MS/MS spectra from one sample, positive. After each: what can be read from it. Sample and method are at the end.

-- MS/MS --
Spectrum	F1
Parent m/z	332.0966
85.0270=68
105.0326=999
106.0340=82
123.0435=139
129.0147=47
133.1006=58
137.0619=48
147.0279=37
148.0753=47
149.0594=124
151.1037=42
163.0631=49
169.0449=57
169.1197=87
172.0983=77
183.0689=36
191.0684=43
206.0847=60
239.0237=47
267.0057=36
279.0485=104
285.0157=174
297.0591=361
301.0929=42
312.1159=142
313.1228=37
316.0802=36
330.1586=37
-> Ion C13H18NO9+, likely [M+NH4]+ of C13H14O9; structure open. This scan alone may not settle the call. Estimated probability 0.92. RT 82 s.
Annotated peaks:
- 85.0270: C4H5O2+
- 105.0326: C7H5O+
- 123.0435: C7H7O2+
- 133.1006: C10H13+
- 149.0594: C9H9O2+
- 169.1197: C10H17O2+
- 191.0684: C11H11O3+
- 279.0485: C13H11O7+ loss of 2 H2O + NH3
- 297.0591: C13H13O8+ loss of H2O + NH3
Structure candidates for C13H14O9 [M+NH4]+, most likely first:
- 2-benzoyloxy-3,4,5-trihydroxyhexanedioic acid, O=C(OC(C(=O)O)C(O)C(O)C(O)C(=O)O)c1ccccc1: 0.45
- O=C(OC(C(O)C(=O)O)C(O)C(O)C(=O)O)c1ccccc1 (in silico): 0.04
- none of these: 0.51

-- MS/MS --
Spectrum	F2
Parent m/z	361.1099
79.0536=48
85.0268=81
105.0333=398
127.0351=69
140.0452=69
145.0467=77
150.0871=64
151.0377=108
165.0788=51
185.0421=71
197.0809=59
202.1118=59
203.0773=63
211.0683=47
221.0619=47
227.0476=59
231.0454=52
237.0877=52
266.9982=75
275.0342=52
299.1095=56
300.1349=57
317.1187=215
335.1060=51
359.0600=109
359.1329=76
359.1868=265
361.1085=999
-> Best ion formula, uncertain: C13H22NaO10+. This spectrum alone may not be enough to confirm it. Estimated probability 0.58. RT 82 s.
Annotated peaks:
- 79.0536: C6H7+
- 85.0268: C4H5O2+
- 105.0333: C7H5O+
- 127.0351: C4H8NaO3+
- 145.0467: C4H10NaO4+
- 151.0377: C8H7O3+
- 197.0809: C10H13O4+
- 231.0454: C7H12NaO7+
- 275.0342: C8H12NaO9+ loss of C5H10O
- 299.1095: C12H20NaO7+ loss of CH2O3
- 317.1187: C12H22NaO8+ loss of CO2
- 361.1085: C13H22NaO10+ precursor

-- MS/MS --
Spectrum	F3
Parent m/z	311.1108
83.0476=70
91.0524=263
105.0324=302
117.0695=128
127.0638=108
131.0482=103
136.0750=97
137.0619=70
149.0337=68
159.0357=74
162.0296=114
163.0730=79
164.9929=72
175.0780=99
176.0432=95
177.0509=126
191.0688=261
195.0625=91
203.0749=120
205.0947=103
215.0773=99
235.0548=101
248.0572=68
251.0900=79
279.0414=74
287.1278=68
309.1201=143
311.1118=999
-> Best ion formula, uncertain: C15H19O7+. This scan alone may not settle the call. RT 84 s.

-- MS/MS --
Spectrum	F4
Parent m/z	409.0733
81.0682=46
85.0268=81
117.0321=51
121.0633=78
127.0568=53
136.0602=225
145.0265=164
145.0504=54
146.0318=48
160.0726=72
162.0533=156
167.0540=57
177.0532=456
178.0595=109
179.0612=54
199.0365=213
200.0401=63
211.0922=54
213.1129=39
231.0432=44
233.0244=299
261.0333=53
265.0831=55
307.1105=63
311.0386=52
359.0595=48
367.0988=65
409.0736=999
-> Likely O-Feruloylgalactaric acid, COc1cc(C=CC(=O)OC(C(=O)O)C(O)C(O)C(O)C(=O)O)ccc1O (C16H18O11, [M+Na]+). Likely class: Organooxygen compounds. This scan alone may not settle the call. Estimated probability 0.80. RT 87 s.
Annotated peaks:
- 85.0268: C4H5O2+
- 117.0321: C8H5O+
- 121.0633: C8H9O+
- 145.0265: C9H5O2+
- 167.0540: C5H11O6+
- 177.0532: C10H9O3+ feruloyl acylium
- 233.0244: C6H10NaO8+
- 261.0333: C11H10NaO6+
- 311.0386: C13H11O9+ loss of C3H7NaO2
- 359.0595: C14H15O11+ loss of C2H3Na
- 409.0736: C16H18NaO11+ precursor
Structure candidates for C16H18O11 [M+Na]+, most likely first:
- O-Feruloylgalactaric acid, COc1cc(C=CC(=O)OC(C(=O)O)C(O)C(O)C(O)C(=O)O)ccc1O: 0.80
- none of these: 0.20

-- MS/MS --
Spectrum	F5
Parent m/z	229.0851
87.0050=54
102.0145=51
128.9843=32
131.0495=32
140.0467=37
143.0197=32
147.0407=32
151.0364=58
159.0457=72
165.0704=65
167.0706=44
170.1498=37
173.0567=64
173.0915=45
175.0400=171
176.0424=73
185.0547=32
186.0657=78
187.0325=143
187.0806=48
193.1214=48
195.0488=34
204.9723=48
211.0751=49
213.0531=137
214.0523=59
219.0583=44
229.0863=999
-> The ion is C14H13O3+. RT 88 s.

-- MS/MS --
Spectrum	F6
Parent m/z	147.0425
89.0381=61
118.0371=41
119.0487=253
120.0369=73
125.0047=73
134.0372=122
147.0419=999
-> The ion is C9H7O2+. This scan alone may not settle the call. Estimated probability 0.94. RT 89 s.
Annotated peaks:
- 89.0381: C7H5+ loss of C2H2O2
- 119.0487: C8H7O+ loss of CO
- 147.0419: C9H7O2+ precursor

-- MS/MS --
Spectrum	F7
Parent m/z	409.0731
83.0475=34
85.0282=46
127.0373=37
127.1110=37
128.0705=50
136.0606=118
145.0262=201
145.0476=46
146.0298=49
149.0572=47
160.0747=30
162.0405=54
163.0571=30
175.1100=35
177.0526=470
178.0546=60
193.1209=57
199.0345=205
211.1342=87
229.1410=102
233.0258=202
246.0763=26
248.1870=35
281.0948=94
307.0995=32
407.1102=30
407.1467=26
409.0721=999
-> Best ion formula, uncertain: C16H18NaO11+. Estimated probability 0.60. RT 89 s.
Annotated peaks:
- 83.0475: C5H7O+
- 85.0282: C4H5O2+
- 127.0373: C6H7O3+
- 127.1110: C8H15O+
- 145.0476: C6H9O4+
- 175.1100: C12H15O+
- 177.0526: C10H9O3+
- 193.1209: C12H17O2+
- 199.0345: C10H8NaO3+
- 409.0721: C16H18NaO11+ precursor
Structure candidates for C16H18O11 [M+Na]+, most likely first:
- O-Feruloylgalactaric acid, COc1cc(C=CC(=O)OC(C(=O)O)C(O)C(O)C(O)C(=O)O)ccc1O: 0.16
- none of these: 0.84

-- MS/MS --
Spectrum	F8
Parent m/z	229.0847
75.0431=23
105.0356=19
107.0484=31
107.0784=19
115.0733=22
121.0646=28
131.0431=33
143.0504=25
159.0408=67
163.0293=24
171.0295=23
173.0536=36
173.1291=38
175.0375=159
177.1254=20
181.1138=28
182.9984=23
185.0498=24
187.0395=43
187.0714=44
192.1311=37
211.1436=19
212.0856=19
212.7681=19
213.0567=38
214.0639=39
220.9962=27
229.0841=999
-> The ion is C14H13O3+. RT 91 s.

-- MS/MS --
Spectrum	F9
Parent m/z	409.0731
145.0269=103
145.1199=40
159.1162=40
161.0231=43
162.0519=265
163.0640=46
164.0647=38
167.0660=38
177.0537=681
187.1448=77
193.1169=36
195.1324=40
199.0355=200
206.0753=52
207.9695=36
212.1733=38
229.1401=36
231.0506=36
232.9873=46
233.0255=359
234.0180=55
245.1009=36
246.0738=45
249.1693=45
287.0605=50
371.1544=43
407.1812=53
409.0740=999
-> Likely O-Feruloylgalactaric acid, COc1cc(C=CC(=O)OC(C(=O)O)C(O)C(O)C(O)C(=O)O)ccc1O (C16H18O11, [M+Na]+). Likely class: Organooxygen compounds. This scan alone may not settle the call. Estimated probability 0.80. RT 94 s.
Annotated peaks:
- 145.0269: C9H5O2+
- 159.1162: C12H15+
- 161.0231: C9H5O3+
- 167.0660: C7H12NaO3+
- 177.0537: C10H9O3+ feruloyl acylium
- 232.9873: C5H6NaO9+
- 287.0605: C8H15O11+
- 409.0740: C16H18NaO11+ precursor
Structure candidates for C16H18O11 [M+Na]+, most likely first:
- O-Feruloylgalactaric acid, COc1cc(C=CC(=O)OC(C(=O)O)C(O)C(O)C(O)C(=O)O)ccc1O: 0.80
- none of these: 0.20

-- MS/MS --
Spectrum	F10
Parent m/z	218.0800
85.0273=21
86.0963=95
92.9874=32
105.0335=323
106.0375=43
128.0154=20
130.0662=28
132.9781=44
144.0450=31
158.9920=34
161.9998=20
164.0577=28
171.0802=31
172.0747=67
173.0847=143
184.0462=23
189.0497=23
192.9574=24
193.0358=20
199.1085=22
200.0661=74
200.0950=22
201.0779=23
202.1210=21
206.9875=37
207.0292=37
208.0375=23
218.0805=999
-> Best ion formula, uncertain: C12H12NO3+. RT 95 s.

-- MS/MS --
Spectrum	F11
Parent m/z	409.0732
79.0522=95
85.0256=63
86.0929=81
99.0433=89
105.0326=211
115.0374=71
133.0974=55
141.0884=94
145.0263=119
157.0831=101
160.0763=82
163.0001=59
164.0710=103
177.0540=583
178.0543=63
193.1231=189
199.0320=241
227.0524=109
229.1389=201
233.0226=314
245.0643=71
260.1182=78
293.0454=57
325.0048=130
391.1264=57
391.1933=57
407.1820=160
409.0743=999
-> Likely O-Feruloylgalactaric acid, COc1cc(C=CC(=O)OC(C(=O)O)C(O)C(O)C(O)C(=O)O)ccc1O (C16H18O11, [M+Na]+). This scan alone may not settle the call. Estimated probability 0.80. RT 95 s.
Annotated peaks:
- 85.0256: C2H6NaO2+
- 99.0433: C5H7O2+
- 105.0326: C7H5O+
- 115.0374: C5H7O3+
- 145.0263: C9H5O2+
- 177.0540: C10H9O3+ feruloyl acylium
- 245.0643: C10H13O7+
- 409.0743: C16H18NaO11+ precursor
Structure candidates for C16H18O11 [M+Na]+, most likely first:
- O-Feruloylgalactaric acid, COc1cc(C=CC(=O)OC(C(=O)O)C(O)C(O)C(O)C(=O)O)ccc1O: 0.80
- none of these: 0.20

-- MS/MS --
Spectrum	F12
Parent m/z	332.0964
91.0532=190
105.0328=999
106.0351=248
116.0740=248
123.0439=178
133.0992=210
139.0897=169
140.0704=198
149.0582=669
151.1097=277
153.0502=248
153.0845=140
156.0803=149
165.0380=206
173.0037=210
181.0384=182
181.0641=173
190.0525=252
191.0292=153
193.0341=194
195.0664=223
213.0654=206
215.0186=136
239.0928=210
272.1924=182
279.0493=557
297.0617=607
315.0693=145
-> The ion is C13H18NO9+. This scan alone may not settle the call. RT 98 s.

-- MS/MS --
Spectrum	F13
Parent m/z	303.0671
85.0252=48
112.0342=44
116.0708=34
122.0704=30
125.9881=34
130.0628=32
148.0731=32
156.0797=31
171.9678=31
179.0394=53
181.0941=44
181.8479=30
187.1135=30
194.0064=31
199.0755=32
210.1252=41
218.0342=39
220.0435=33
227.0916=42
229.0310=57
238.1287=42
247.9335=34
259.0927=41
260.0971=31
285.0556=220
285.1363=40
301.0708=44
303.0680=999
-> Precursor loses H2O to 285.0556. Low-mass fragments fit 116.0708 C5H10NO2+. RT 99 s.

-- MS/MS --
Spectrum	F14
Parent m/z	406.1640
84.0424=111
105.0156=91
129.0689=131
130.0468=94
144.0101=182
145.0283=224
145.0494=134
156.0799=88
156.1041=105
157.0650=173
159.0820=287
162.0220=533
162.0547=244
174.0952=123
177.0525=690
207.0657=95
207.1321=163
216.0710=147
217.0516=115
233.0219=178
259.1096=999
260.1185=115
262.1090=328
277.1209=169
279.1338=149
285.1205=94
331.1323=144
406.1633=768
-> Best ion formula, uncertain: C24H24NO5+. This scan alone may not settle the call. Estimated probability 0.70. RT 99 s.
Annotated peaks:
- 84.0424: C4H6NO+
- 129.0689: C10H9+
- 145.0283: C9H5O2+
- 145.0494: C6H9O4+
- 156.0799: C11H10N+
- 162.0547: C9H8NO2+
- 177.0525: C10H9O3+
- 259.1096: C19H15O+
- 277.1209: C19H17O2+
- 279.1338: C19H19O2+
- 331.1323: C22H19O3+ loss of C2H5NO2
- 406.1633: C24H24NO5+ precursor

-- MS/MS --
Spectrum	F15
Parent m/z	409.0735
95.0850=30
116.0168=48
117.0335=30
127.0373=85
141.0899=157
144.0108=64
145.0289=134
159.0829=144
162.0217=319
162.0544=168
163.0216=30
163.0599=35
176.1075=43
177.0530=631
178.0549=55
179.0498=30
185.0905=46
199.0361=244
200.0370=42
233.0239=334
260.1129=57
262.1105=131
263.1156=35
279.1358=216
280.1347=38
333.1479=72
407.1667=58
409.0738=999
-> [M+Na]+ of C16H18O11; best candidate, uncertain: O-Feruloylgalactaric acid, COc1cc(C=CC(=O)OC(C(=O)O)C(O)C(O)C(O)C(=O)O)ccc1O. Likely class: Organooxygen compounds. Estimated probability 0.51. RT 101 s.
Annotated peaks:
- 95.0850: C7H11+
- 117.0335: C8H5O+
- 127.0373: C6H7O3+
- 141.0899: C8H13O2+
- 163.0216: C5H7O6+
- 177.0530: C10H9O3+
- 185.0905: C11H14NaO+
- 233.0239: C6H10NaO8+
- 409.0738: C16H18NaO11+ precursor
Structure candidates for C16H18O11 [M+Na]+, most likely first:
- O-Feruloylgalactaric acid, COc1cc(C=CC(=O)OC(C(=O)O)C(O)C(O)C(O)C(=O)O)ccc1O: 0.51
- none of these: 0.49

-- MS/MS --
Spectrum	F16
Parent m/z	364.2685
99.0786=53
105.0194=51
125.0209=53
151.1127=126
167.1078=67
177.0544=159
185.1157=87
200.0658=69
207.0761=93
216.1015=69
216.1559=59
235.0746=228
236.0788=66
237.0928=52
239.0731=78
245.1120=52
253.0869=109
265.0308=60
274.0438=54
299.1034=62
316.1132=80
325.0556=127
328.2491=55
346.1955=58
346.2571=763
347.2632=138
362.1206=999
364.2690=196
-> The ion is C18H38NO6+. This scan alone may not settle the call. RT 101 s.

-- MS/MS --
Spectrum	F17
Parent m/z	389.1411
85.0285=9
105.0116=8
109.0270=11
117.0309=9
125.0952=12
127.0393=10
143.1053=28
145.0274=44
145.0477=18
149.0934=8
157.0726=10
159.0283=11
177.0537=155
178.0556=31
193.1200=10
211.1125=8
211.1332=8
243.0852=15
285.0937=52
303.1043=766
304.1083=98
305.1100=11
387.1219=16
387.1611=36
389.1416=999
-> Ion C15H26NaO10+, likely [M+Na]+ of C15H26O10; structure open. Estimated probability 0.81. RT 104 s.
Annotated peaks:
- 145.0274: C9H5O2+
- 177.0537: C10H9O3+
- 389.1416: C15H26NaO10+ precursor

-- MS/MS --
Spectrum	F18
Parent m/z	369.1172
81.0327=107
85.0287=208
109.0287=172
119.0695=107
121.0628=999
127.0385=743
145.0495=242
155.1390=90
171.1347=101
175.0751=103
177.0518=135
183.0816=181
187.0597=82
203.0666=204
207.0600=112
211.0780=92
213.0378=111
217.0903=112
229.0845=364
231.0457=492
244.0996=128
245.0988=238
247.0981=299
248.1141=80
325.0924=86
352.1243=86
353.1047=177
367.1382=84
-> Best ion formula, uncertain: C17H21O9+. Estimated probability 0.88. RT 106 s.
Annotated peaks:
- 81.0327: C5H5O+
- 85.0287: C4H5O2+
- 109.0287: C6H5O2+
- 119.0695: C5H11O3+
- 121.0628: C8H9O+
- 127.0385: C6H7O3+
- 145.0495: C6H9O4+
- 175.0751: C11H11O2+
- 177.0518: C10H9O3+
- 187.0597: C8H11O5+
- 211.0780: C7H15O7+
- 213.0378: C9H9O6+
- 229.0845: C14H13O3+
- 245.0988: C11H17O6+

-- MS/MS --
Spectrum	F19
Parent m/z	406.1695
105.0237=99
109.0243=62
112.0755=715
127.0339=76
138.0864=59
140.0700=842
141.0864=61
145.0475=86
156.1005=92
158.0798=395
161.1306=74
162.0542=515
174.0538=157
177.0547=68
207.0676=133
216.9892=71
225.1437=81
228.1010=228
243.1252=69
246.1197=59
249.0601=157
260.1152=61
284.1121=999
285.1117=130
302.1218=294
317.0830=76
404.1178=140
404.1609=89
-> Best ion formula, uncertain: C15H29NNaO10+. This ion alone may not settle the call. Estimated probability 0.56. RT 108 s.
Annotated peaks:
- 109.0243: C4H6NaO2+
- 112.0755: C6H10NO+
- 138.0864: C6H13NNaO+
- 140.0700: C7H10NO2+
- 141.0864: C6H14NaO2+
- 145.0475: C6H9O4+
- 156.1005: C8H14NO2+
- 158.0798: C7H12NO3+
- 161.1306: C12H17+
- 162.0542: C9H8NO2+
- 174.0538: C10H8NO2+
- 177.0547: C10H9O3+
- 225.1437: C11H22NaO3+
- 249.0601: C9H13O8+
- 284.1121: C13H18NO6+
- 302.1218: C13H20NO7+
- 317.0830: C11H18NaO9+ loss of C4H11NO

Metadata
Species: Citrus sinensis
Instrument: maXis 4G
Preparation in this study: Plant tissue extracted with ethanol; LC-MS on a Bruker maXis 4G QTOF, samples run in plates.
Material: Roots
Hlb disease rating: 2.5
Genotype: rootstock: Sour Orange
Health: Survivor
Strain: Parson Brown
Title: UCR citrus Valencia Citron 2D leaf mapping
